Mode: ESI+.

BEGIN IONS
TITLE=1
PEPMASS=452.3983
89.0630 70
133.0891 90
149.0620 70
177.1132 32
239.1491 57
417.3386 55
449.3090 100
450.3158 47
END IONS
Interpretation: Ion formula probably C24H54NO6+. This scan alone may not settle the call. Some main peaks are unassigned, so the spectrum may be mixed. Retention 490 s.

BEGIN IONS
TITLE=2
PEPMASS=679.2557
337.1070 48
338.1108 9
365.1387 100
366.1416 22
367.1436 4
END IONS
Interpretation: Tentative formulas, best first: C40H39O10+ 0.20. Retention 492 s.

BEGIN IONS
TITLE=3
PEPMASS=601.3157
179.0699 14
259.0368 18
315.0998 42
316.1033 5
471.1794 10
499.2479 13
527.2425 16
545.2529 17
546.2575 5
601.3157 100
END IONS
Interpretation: Neutral losses: C4H8 to 545.2529. Likely formula C28H51O10P ([M+Na]+, ion C28H51NaO10P+). This scan alone may not settle the call. Estimated probability 0.78. Retention 495 s.

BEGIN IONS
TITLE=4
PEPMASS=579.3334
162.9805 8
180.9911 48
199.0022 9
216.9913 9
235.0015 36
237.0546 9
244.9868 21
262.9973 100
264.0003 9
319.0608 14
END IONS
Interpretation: Ion formula probably C28H52O10P+. This scan alone may not settle the call. Retention 496 s.

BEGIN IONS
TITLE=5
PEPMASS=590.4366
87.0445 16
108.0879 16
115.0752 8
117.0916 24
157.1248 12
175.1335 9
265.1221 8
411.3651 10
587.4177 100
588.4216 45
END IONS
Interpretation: Fragments with one fitting formula: 87.0445 C4H7O2+. Tentative formulas, best first: C30H60N3O8+ 0.14. Retention 504 s.

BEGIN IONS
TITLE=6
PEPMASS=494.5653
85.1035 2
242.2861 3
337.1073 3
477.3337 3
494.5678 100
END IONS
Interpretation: Ion formula probably C34H72N+. Retention 526 s.

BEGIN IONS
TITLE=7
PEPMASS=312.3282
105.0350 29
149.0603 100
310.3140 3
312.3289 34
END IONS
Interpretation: Composition C20H42NO+; not identified further. This scan alone may not settle the call. Some main peaks are unassigned, so the spectrum may be mixed. Retention 547 s.

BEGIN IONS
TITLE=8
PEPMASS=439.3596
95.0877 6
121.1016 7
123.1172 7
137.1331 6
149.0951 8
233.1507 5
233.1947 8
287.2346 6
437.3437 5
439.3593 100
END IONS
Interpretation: Composition C30H47O2+; not identified further. Estimated probability 0.99. Retention 549 s.

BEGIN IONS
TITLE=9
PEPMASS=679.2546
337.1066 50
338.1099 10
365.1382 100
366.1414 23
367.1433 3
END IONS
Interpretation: Tentative formulas, best first: C40H39O10+ 0.15. Retention 553 s.

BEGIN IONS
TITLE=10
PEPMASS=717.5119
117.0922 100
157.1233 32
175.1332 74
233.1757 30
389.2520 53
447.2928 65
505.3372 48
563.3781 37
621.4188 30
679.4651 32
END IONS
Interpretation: Tentative formulas, best first: C39H74O9P+ 0.09. Retention 553 s.

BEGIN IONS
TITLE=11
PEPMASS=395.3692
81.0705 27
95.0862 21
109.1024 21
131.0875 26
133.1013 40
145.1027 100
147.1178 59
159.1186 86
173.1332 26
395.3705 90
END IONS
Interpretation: Likely formula C29H50O2 ([M+H-2H2O]+, ion C29H47+). Class: Steroids and steroid derivatives. Estimated probability 0.90. Retention 556 s.

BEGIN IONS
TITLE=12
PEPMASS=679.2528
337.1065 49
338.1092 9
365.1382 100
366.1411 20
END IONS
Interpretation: Tentative formulas, best first: C40H39O10+ 0.16. Retention 556 s.

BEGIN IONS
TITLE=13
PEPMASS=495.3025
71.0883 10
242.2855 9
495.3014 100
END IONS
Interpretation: Composition C29H45NaO3P+; not identified further. Another ion of the same compound would help confirm this. Retention 561 s.

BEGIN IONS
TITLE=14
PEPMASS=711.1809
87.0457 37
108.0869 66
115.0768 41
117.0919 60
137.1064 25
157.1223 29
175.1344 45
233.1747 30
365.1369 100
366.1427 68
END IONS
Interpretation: Fragments with one fitting formula: 87.0457 C4H7O2+. Retention 565 s.

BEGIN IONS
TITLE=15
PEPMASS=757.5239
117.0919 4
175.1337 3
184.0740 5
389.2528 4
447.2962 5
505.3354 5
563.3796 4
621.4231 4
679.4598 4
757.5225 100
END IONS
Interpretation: Ion formula probably C42H75N2NaO6P+. Another ion of the same compound would help confirm this. Estimated probability 0.86. Retention 567 s.

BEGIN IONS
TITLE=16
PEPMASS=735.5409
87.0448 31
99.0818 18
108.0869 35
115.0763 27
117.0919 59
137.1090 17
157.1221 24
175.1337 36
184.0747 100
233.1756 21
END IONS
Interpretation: Ion formula probably C42H76N2O6P+. This scan alone may not settle the call. Estimated probability 0.82. Retention 570 s.

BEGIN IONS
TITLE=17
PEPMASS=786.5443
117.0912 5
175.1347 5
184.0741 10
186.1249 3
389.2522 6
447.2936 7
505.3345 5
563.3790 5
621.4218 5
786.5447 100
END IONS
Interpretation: Ion formula probably C44H78NNaO7P+. Another ion of the same compound would help confirm this. Estimated probability 0.79. Retention 577 s.

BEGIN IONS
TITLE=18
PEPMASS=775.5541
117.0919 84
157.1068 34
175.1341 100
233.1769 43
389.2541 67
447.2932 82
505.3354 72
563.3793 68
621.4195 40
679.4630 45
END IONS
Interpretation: No confident match or formula. Retention 577 s.

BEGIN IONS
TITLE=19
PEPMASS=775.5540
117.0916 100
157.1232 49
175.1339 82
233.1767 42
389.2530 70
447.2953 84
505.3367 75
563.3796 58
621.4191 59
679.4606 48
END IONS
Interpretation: No annotation. Retention 579 s.

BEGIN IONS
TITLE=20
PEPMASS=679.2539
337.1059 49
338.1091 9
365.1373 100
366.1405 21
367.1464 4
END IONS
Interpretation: Tentative formulas, best first: C40H39O10+ 0.17. Retention 588 s.

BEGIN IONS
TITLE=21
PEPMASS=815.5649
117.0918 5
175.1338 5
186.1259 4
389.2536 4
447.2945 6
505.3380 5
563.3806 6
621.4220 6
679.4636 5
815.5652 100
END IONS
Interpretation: Ion formula probably C46H81NaO8P+. Another ion of the same compound would help confirm this. Estimated probability 0.60. Retention 589 s.

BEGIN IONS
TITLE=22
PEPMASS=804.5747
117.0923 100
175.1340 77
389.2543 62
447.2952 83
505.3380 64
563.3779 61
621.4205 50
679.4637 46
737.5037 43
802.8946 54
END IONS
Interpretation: Unassigned. Retention 590 s.

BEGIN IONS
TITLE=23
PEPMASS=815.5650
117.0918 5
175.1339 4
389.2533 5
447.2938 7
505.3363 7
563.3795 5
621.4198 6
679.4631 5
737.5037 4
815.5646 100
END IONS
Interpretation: Ion formula probably C46H81NaO8P+. Another ion of the same compound would help confirm this. Retention 593 s.

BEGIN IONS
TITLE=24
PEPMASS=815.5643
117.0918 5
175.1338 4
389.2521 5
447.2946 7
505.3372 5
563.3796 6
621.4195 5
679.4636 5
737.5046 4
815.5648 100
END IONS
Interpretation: Composition C46H81NaO8P+; not identified further. Another ion of the same compound would help confirm this. Estimated probability 0.93. Retention 595 s.

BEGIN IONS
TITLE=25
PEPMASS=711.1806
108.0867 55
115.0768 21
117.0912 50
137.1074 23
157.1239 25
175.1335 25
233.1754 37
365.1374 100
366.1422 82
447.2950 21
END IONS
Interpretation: No confident match or formula. Retention 595 s.

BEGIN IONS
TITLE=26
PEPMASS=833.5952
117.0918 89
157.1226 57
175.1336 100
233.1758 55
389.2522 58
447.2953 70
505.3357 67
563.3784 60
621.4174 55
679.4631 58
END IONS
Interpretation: Unassigned. Retention 603 s.

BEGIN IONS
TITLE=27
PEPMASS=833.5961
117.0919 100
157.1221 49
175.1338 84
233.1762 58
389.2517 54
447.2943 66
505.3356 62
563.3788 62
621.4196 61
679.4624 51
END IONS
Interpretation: Unassigned. Retention 606 s.

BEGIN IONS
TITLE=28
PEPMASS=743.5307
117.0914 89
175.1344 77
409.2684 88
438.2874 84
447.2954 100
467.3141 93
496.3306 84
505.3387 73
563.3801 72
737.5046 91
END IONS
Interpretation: No confident match or formula. Retention 608 s.

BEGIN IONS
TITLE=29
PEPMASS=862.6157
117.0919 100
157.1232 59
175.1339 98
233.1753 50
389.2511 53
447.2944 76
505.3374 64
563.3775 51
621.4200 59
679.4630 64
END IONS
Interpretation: No confident match or formula. Retention 620 s.

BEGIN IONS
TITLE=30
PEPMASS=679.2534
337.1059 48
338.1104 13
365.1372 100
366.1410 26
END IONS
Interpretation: Tentative formulas, best first: C40H39O10+ 0.15. Retention 620 s.

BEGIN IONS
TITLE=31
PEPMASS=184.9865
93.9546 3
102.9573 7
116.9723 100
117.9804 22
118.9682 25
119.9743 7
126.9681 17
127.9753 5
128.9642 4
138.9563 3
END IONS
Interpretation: Likely inorganic or metal-containing ion. Estimated probability 0.80. Retention 627 s.

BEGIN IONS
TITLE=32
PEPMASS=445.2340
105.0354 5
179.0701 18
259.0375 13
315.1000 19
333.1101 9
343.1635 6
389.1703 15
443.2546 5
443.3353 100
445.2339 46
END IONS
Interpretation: Neutral losses: C4H8 to 389.1703. Fragment formulas: 389.1703 C16H31NaO7P+, 333.1101 C12H23NaO7P+, 315.1000 C12H21NaO6P+, 259.0375 C8H13NaO6P+. Ion formula probably C20H39NaO7P+. Retention 641 s.

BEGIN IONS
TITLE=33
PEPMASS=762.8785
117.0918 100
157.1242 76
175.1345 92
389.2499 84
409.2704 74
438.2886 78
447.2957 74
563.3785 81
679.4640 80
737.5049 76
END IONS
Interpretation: Fragments with one fitting formula: 157.1242 C9H17O2+. Retention 649 s.

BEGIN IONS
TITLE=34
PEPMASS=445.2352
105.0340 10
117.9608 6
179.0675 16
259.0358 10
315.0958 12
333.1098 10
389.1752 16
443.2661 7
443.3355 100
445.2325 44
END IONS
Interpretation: Neutral losses: C4H8 to 389.1752. Ion formula probably C20H39NaO7P+. Retention 649 s.

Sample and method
Organism: Homo sapiens
Instrument: maXis
Preparation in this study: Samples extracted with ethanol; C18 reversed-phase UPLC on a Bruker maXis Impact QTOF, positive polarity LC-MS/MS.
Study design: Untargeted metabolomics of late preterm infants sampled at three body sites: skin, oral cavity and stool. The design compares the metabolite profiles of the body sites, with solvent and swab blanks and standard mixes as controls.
Method: C18 RP-UPLC maXis Impact positive mode
Clinical group: healthy late preterm infant
Material: oral cavity swab
Repository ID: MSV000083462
